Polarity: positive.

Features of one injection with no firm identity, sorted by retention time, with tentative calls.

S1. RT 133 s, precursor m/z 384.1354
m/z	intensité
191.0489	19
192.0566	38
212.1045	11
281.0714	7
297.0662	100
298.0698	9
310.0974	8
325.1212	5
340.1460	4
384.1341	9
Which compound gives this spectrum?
Formula candidates: C18H23N3NaO3S+ (score 0.17, explains 85%). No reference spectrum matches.

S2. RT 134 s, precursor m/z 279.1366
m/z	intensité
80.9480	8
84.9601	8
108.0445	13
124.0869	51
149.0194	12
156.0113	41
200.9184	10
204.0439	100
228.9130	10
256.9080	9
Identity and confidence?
Small ions: 124.0869 C6H10N3+. No confident formula. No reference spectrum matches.

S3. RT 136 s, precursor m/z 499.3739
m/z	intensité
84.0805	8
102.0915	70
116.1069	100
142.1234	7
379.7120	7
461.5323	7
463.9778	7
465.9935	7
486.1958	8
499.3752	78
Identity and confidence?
Tentative composition C27H51N2O6+. This scan alone may not settle the call. (p = 0.81).
Annotated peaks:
499.3752: precursor
142.1234: C8H16NO+
116.1069: C6H14NO+
102.0915: C5H12NO+
84.0805: C5H10N+

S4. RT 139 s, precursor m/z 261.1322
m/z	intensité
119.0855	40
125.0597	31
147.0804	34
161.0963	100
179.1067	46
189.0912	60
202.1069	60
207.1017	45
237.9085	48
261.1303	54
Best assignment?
Precursor loses 3 H2O to 207.1017. Small ions: 125.0597 C7H9O2+, 119.0855 C9H11+. No confident formula. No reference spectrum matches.

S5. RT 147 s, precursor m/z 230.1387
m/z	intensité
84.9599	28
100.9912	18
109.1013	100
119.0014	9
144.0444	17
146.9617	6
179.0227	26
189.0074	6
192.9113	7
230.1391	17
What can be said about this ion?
Tentative composition C11H20NO4+. (p = 0.73).
Annotated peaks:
230.1391: precursor
109.1013: C8H13+ (loss of C3H7NO4)

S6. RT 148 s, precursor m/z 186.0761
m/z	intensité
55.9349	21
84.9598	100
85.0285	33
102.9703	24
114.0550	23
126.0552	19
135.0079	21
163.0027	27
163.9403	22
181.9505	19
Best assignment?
Tentative composition C8H12NO4+. This ion alone may not settle the call. Some main peaks are unassigned, so the spectrum may be mixed.

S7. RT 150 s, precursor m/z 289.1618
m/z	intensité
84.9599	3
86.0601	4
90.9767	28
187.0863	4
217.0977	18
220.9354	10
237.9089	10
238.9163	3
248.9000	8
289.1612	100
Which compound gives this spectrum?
Ion formula C12H26NaO6+; adduct and structure open. This ion alone may not settle the call.

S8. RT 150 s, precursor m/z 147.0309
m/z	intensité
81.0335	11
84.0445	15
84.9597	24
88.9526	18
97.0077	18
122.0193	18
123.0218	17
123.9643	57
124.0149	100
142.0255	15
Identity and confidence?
Small ions: 84.0445 C4H6NO+, 81.0335 C5H5O+. No confident formula. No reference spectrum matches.

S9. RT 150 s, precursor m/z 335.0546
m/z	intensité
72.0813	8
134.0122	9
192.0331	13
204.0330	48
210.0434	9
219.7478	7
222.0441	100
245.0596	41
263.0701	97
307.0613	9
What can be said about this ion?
Probably not a sample metabolite as such: calcium adduct ion, CaC13H15N2O6+. (p = 0.62)

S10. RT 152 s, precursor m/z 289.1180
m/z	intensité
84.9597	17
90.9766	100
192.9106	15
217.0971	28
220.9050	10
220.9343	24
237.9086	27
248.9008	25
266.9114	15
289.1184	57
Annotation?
Ion formula C15H17N2O4+; adduct and structure open. This scan alone may not settle the call. Some main peaks are unassigned, so the spectrum may be mixed.

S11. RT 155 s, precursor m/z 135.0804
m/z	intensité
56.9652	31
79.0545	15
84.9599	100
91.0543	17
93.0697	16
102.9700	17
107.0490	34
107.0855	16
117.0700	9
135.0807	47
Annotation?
Ion formula C9H11O+; adduct and structure open.

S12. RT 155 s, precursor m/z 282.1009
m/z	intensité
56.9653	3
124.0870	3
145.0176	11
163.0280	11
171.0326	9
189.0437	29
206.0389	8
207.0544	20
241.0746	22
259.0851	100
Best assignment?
Reads as metal adduct ion. (p = 0.68)

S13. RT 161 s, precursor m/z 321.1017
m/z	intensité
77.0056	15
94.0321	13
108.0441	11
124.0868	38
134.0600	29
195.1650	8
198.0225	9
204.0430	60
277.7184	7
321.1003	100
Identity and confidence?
Tentatively N4-Acetylsulfamethazine, CC(=O)Nc1ccc(S(=O)(=O)Nc2nc(C)cc(C)n2)cc1 (C14H16N4O3S, [M+H]+). Class: Benzene and substituted derivatives. (p = 0.61).
Annotated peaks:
321.1003: precursor
198.0225: C8H8NO3S+ (loss of C6H9N3)
134.0600: C8H8NO+ (loss of C6H9N3O2S)
124.0868: C6H10N3+ (loss of C8H7NO3S)
108.0441: C6H6NO+
94.0321: C2H8NOS+
77.0056: C2H5OS+
Possible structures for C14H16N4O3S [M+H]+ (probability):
N4-Acetylsulfamethazine, CC(=O)Nc1ccc(S(=O)(=O)Nc2nc(C)cc(C)n2)cc1 (61%)
CC(=O)Nc1ccc(S(=O)(=O)Nc2cc(C)nc(C)n2)cc1 (8%)
none of these (31%)

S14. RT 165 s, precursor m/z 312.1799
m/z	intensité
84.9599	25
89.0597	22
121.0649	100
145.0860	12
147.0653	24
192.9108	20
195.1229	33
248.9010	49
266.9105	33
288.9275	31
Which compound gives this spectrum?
Small ions: 147.0653 C6H11O4+, 145.0860 C7H13O3+, 121.0649 C8H9O+, 89.0597 C4H9O2+. No confident formula. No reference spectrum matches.

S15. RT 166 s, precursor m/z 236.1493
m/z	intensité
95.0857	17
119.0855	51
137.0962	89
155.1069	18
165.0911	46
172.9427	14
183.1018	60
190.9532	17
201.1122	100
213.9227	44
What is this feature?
Tentatively Hydroxysebacic acid, O=C(O)CCCCCCC(O)CC(=O)O or a related isomer (C10H18O5, [M+NH4]+). (p = 0.65).
Annotated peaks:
201.1122: C10H17O4+ (loss of H2O + NH3)
183.1018: C10H15O3+ (loss of 2 H2O + NH3)
165.0911: C10H13O2+ (loss of H9NO3)
155.1069: C9H15O2+ (loss of CH7NO3)
137.0962: C9H13O+ (loss of CH9NO4)
119.0855: C9H11+ (loss of CH11NO5)
95.0857: C7H11+ (loss of C3H11NO5)
Possible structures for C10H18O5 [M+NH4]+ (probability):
Hydroxysebacic acid, O=C(O)CCCCCCC(O)CC(=O)O (44%)
2-Hydroxydecanedioic acid, O=C(O)CCCCCCCC(O)C(=O)O (5%)
5-Hydroxysebacate, O=C(O)CCCCC(O)CCCC(=O)O (5%)
4-hydroxydecanedioic acid, O=C(O)CCCCCC(O)CCC(=O)O (4%)
none of these (42%)
